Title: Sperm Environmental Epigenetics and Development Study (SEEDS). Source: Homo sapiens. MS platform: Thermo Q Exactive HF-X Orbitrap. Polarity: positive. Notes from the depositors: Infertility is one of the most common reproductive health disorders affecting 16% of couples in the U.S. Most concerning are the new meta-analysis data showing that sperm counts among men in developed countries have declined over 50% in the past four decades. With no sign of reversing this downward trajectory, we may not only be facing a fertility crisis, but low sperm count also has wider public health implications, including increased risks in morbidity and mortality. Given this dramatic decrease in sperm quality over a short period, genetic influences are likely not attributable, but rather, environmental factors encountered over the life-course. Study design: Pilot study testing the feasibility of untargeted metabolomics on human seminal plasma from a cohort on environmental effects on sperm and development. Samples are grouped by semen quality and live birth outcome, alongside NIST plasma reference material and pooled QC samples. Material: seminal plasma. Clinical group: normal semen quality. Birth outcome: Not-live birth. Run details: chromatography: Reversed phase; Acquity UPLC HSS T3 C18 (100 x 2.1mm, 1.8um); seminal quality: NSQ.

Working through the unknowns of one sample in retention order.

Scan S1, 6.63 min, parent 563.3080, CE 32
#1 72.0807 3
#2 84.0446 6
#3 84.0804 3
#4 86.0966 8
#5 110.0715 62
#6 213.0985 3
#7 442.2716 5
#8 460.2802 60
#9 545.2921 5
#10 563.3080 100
Low-mass fragments fit 110.0715 C5H8N3+, 86.0966 C5H12N+, 84.0804 C5H10N+, 84.0446 C4H6NO+, 72.0807 C4H10N+. Possible markers: 110.0715 (histidine immonium). Formula candidates: C28H43N4O8+ (92% of fragment height).

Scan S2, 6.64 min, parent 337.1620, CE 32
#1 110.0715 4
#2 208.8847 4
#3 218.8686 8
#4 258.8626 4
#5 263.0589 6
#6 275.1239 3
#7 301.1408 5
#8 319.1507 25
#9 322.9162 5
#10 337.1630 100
Ion C16H26NaO6+, likely [M+Na]+ of C16H26O6; structure open.

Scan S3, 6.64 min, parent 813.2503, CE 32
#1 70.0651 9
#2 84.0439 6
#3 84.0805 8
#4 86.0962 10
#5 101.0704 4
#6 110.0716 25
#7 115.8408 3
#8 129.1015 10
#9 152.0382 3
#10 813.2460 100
Low-mass fragments fit 110.0716 C5H8N3+, 101.0704 C4H9N2O+, 86.0962 C5H12N+, 84.0805 C5H10N+, 84.0439 C4H6NO+, 70.0651 C4H8N+. Possible markers: 110.0716 (histidine immonium), 86.0962 (leucine or isoleucine immonium), 84.0805 (lysine or pipecolate immonium).

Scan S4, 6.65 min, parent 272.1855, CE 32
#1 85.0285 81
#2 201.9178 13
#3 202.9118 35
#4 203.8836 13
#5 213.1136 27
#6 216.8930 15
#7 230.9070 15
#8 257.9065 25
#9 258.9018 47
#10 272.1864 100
Composition C14H26NO4+; not identified further. A better scan would help confirm this.

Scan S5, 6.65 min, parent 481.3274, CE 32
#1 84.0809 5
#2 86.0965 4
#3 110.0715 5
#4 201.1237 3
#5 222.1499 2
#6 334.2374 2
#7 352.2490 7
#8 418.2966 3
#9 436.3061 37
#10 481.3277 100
Best ion formula, uncertain: C26H45N2O6+. The spectrum may be mixed.
Peak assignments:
84.0809 C5H10N+
86.0965 C5H12N+
201.1237 C9H17N2O3+
222.1499 C13H20NO2+
334.2374 C20H32NO3+
352.2490 C20H34NO4+
418.2966 C25H40NO4+
436.3061 C25H42NO5+
481.3277 C26H45N2O6+ (precursor)

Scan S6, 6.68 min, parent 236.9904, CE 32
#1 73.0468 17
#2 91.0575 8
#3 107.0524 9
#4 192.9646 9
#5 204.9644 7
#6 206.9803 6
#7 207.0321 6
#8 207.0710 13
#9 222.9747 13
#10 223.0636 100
Likely siloxane background ion. The spectrum may be mixed.

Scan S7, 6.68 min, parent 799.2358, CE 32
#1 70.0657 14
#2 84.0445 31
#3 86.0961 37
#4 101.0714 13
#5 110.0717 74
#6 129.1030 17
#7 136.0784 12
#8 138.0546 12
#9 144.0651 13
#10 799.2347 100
Low-mass fragments fit 144.0651 C6H10NO3+, 110.0717 C5H8N3+, 101.0714 C4H9N2O+, 86.0961 C5H12N+, 84.0445 C4H6NO+, 70.0657 C4H8N+. Possible markers: 110.0717 (histidine immonium), 86.0961 (leucine or isoleucine immonium), 84.0445 (glutamate or glutamine fragment).

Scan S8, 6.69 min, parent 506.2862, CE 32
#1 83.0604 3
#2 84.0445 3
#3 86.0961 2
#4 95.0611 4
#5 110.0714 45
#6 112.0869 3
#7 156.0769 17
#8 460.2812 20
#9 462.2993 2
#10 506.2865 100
Ion C26H40N3O7+, likely [M+H]+ of C26H39N3O7; structure open.
Peak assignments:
83.0604 C4H7N2+
84.0445 C4H6NO+
86.0961 C5H12N+
95.0611 C5H7N2+
110.0714 C5H8N3+
112.0869 C5H10N3+
156.0769 C6H10N3O2+
460.2812 C25H38N3O5+
506.2865 C26H40N3O7+ (precursor)

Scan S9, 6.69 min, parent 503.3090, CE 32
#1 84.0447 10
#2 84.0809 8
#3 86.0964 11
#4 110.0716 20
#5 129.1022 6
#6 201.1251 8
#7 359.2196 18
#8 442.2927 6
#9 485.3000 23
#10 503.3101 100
Best ion formula, uncertain: C26H44N2NaO6+. Another ion of the same compound would help confirm this.
Peak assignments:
84.0447 C4H6NO+
84.0809 C5H10N+
86.0964 C5H12N+
129.1022 C6H13N2O+
201.1251 C12H18NaO+
359.2196 C20H32NaO4+
442.2927 C25H41NNaO4+
485.3000 C26H42N2NaO5+
503.3101 C26H44N2NaO6+ (precursor)

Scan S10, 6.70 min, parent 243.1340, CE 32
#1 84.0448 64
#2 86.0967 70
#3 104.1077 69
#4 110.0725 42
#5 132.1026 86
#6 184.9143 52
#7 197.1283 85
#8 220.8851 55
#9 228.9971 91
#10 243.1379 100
Mass differences fit CH2O2 to 197.1283. Low-mass fragments fit 86.0967 C5H12N+, 84.0448 C4H6NO+. Possible markers: 86.0967 (leucine or isoleucine immonium), 84.0448 (glutamate or glutamine fragment). The spectrum may be mixed.

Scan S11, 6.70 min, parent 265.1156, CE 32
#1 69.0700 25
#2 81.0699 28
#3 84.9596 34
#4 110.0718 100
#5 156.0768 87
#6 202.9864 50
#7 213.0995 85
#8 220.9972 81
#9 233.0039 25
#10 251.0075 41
Composition C11H18N2NaO4+; not identified further. Another ion of the same compound would help confirm this. The spectrum may be mixed.

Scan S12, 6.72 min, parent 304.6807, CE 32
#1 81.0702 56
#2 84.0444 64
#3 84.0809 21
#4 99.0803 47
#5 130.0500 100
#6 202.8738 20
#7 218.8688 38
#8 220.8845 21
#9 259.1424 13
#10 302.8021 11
Low-mass fragments fit 99.0803 C6H11O+, 84.0809 C5H10N+, 84.0444 C4H6NO+, 81.0702 C6H9+. Possible markers: 84.0809 (lysine or pipecolate immonium), 84.0444 (glutamate or glutamine fragment). The spectrum may be mixed.

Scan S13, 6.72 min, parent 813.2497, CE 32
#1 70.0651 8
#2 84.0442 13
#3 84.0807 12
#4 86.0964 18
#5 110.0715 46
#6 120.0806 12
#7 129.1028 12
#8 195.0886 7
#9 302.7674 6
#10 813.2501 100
Low-mass fragments fit 129.1028 C6H13N2O+, 120.0806 C8H10N+, 110.0715 C5H8N3+, 86.0964 C5H12N+, 84.0807 C5H10N+, 84.0442 C4H6NO+, 70.0651 C4H8N+. Possible markers: 120.0806 (phenylalanine immonium), 110.0715 (histidine immonium), 86.0964 (leucine or isoleucine immonium).

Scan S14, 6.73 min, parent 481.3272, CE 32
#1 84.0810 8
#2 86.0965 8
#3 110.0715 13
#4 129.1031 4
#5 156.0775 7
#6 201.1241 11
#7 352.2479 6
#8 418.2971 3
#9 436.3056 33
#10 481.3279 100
Best ion formula, uncertain: C26H45N2O6+. A better scan would help confirm this. The spectrum may be mixed.
Peak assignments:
84.0810 C5H10N+
86.0965 C5H12N+
129.1031 C6H13N2O+
201.1241 C9H17N2O3+
352.2479 C20H34NO4+
436.3056 C25H42NO5+
481.3279 C26H45N2O6+ (precursor)

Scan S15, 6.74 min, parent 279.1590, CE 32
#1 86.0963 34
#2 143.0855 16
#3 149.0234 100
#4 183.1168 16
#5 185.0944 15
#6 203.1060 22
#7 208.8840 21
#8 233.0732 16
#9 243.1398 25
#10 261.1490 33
Mass differences fit H2O to 261.1490. Low-mass fragments fit 143.0855 C11H11+, 86.0963 C5H12N+. Possible markers: 86.0963 (leucine or isoleucine immonium).

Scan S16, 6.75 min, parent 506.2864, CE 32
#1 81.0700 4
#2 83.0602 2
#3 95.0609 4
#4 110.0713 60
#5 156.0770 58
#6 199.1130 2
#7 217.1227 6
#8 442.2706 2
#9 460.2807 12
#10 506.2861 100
Ion C26H40N3O7+, likely [M+H]+ of C26H39N3O7; structure open.
Peak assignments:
81.0700 C6H9+
95.0609 C5H7N2+
110.0713 C5H8N3+
156.0770 C6H10N3O2+
217.1227 C14H17O2+
460.2807 C25H38N3O5+
506.2861 C26H40N3O7+ (precursor)

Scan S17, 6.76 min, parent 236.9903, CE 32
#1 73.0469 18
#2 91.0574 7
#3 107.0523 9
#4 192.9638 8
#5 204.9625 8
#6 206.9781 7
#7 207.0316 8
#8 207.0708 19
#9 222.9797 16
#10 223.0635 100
Likely siloxane background ion. The spectrum may be mixed.

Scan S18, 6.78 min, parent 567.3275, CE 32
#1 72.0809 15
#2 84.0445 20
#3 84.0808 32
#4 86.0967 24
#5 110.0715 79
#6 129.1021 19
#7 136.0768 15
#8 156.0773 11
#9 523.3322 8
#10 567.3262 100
Low-mass fragments fit 129.1021 C6H13N2O+, 110.0715 C5H8N3+, 86.0967 C5H12N+, 84.0808 C5H10N+, 84.0445 C4H6NO+, 72.0809 C4H10N+. Possible markers: 110.0715 (histidine immonium), 86.0967 (leucine or isoleucine immonium), 84.0808 (lysine or pipecolate immonium). The spectrum may be mixed.

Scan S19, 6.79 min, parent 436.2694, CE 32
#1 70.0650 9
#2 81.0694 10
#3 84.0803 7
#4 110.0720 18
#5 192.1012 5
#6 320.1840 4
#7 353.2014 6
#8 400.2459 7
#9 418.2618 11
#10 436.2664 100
Low-mass fragments fit 84.0803 C5H10N+, 81.0694 C6H9+, 70.0650 C4H8N+. Possible markers: 84.0803 (lysine or pipecolate immonium), 70.0650 (proline immonium).

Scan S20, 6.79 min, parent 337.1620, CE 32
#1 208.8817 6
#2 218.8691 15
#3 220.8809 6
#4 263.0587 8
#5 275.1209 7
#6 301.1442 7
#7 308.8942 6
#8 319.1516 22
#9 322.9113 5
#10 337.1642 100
Mass differences fit H2O to 319.1516.

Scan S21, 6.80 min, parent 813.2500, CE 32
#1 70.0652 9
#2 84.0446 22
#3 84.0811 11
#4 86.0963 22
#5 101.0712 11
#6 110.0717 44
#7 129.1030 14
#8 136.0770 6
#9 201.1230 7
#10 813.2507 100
Low-mass fragments fit 110.0717 C5H8N3+, 101.0712 C4H9N2O+, 86.0963 C5H12N+, 84.0811 C5H10N+, 84.0446 C4H6NO+, 70.0652 C4H8N+. Possible markers: 110.0717 (histidine immonium), 86.0963 (leucine or isoleucine immonium), 84.0811 (lysine or pipecolate immonium).

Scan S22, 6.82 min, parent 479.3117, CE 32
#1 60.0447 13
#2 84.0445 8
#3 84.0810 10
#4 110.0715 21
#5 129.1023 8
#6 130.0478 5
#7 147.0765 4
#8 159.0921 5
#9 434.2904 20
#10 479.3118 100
Composition C26H43N2O6+; not identified further. A better scan would help confirm this. The spectrum may be mixed.
Peak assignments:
60.0447 C2H6NO+
84.0445 C4H6NO+
84.0810 C5H10N+
129.1023 C6H13N2O+
147.0765 C5H11N2O3+
159.0921 C10H11N2+
434.2904 C25H40NO5+
479.3118 C26H43N2O6+ (precursor)

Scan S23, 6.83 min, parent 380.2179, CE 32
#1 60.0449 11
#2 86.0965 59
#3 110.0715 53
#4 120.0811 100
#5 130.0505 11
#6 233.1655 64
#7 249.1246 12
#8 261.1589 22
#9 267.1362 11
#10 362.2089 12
Ion C19H30N3O5+, likely [M+H]+ of C19H29N3O5; structure open. The spectrum may be mixed.
Peak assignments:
60.0449 C2H6NO+
86.0965 C5H12N+
110.0715 C5H8N3+
120.0811 C8H10N+
130.0505 C5H8NO3+
233.1655 C14H21N2O+
267.1362 C16H17N3O+•
362.2089 C19H28N3O4+
Possible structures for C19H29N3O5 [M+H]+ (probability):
0.23 Leu-Phe-Thr, CC(C)CC(N)C(=O)NC(Cc1ccccc1)C(=O)NC(C(=O)O)C(C)O
0.77 other

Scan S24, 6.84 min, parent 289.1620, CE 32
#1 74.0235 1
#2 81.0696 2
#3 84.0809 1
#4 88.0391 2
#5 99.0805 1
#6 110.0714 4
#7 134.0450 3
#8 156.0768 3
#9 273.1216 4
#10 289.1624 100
Low-mass fragments fit 156.0768 C6H10N3O2+, 110.0714 C5H8N3+, 99.0805 C6H11O+, 88.0391 C3H6NO2+, 84.0809 C5H10N+, 81.0696 C6H9+, 74.0235 C2H4NO2+. Possible markers: 110.0714 (histidine immonium), 84.0809 (lysine or pipecolate immonium).

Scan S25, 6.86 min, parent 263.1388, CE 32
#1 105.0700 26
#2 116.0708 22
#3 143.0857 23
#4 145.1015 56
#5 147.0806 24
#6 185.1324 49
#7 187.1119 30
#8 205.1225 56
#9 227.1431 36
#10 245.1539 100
Composition C14H19N2O3+; not identified further. Another ion of the same compound would help confirm this. The spectrum may be mixed.
Peak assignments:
105.0700 C8H9+
116.0708 C5H10NO2+
143.0857 C11H11+
145.1015 C11H13+
147.0806 C10H11O+
187.1119 C13H15O+
205.1225 C13H17O2+

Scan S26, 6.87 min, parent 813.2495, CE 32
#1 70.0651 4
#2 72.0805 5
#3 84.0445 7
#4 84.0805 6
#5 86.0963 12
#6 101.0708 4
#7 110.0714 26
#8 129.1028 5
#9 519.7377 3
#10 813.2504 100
Low-mass fragments fit 129.1028 C6H13N2O+, 110.0714 C5H8N3+, 101.0708 C4H9N2O+, 86.0963 C5H12N+, 84.0805 C5H10N+, 84.0445 C4H6NO+, 72.0805 C4H10N+, 70.0651 C4H8N+. Possible markers: 110.0714 (histidine immonium), 86.0963 (leucine or isoleucine immonium), 84.0805 (lysine or pipecolate immonium).

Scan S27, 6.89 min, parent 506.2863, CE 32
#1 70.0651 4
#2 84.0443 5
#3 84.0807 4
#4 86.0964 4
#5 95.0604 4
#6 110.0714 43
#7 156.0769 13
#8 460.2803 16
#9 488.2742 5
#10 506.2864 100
Ion C26H40N3O7+, likely [M+H]+ of C26H39N3O7; structure open.
Peak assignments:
70.0651 C4H8N+
84.0443 C4H6NO+
84.0807 C5H10N+
86.0964 C5H12N+
95.0604 C5H7N2+
110.0714 C5H8N3+
156.0769 C6H10N3O2+
460.2803 C25H38N3O5+
488.2742 C26H38N3O6+
506.2864 C26H40N3O7+ (precursor)

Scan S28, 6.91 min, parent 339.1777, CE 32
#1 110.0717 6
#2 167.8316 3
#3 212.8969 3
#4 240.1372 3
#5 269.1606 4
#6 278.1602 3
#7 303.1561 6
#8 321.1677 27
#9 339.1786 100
Mass differences fit H2O to 321.1677, 2 H2O to 303.1561. Formula candidates: C14H23N6O4+ (63% of fragment height); C16H28NaO6+ (41% of fragment height). If right, neutral C14H22N6O4, [M+H]+. Under C14H23N6O4+: fragments: 321.1677 C14H21N6O3+, 303.1561 C14H19N6O2+, 269.1606 C12H21N4O3+, 110.0717 C5H8N3+.

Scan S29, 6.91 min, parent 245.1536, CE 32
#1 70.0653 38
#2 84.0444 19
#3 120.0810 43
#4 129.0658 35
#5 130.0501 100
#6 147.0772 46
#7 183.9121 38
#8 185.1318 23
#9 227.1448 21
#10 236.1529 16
Low-mass fragments fit 70.0653 C4H8N+. Possible markers: 70.0653 (proline immonium). The spectrum may be mixed.

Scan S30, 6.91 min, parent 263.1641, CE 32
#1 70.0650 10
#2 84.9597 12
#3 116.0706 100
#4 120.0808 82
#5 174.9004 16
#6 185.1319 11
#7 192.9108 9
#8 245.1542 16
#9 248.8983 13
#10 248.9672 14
Low-mass fragments fit 70.0650 C4H8N+. The spectrum may be mixed.

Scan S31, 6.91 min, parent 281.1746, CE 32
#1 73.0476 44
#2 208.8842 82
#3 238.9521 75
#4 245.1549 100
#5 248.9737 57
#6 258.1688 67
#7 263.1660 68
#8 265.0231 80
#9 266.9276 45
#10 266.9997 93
Composition C16H25O4+; not identified further. A better scan would help confirm this. Some main peaks are unassigned, so the spectrum may be mixed. The spectrum may be mixed.

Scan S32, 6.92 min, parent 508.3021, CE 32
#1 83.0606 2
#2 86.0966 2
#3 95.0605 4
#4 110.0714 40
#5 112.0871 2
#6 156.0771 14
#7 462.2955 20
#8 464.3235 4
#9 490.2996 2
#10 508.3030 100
Best ion formula, uncertain: C26H42N3O7+.
Peak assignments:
83.0606 C4H7N2+
86.0966 C5H12N+
95.0605 C5H7N2+
110.0714 C5H8N3+
112.0871 C5H10N3+
156.0771 C6H10N3O2+
462.2955 C25H40N3O5+
508.3030 C26H42N3O7+ (precursor)

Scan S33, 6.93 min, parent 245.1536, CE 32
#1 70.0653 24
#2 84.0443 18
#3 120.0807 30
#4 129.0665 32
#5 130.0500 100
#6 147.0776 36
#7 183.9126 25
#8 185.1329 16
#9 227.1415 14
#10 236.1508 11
Low-mass fragments fit 70.0653 C4H8N+. Possible markers: 70.0653 (proline immonium). The spectrum may be mixed.

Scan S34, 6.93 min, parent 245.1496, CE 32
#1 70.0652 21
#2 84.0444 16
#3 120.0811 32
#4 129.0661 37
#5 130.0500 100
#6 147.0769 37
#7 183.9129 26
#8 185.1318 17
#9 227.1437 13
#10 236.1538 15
Low-mass fragments fit 147.0769 C5H11N2O3+, 130.0500 C5H8NO3+, 129.0661 C5H9N2O2+, 84.0444 C4H6NO+, 70.0652 C4H8N+. Possible markers: 84.0444 (glutamate or glutamine fragment), 70.0652 (proline immonium). The spectrum may be mixed.
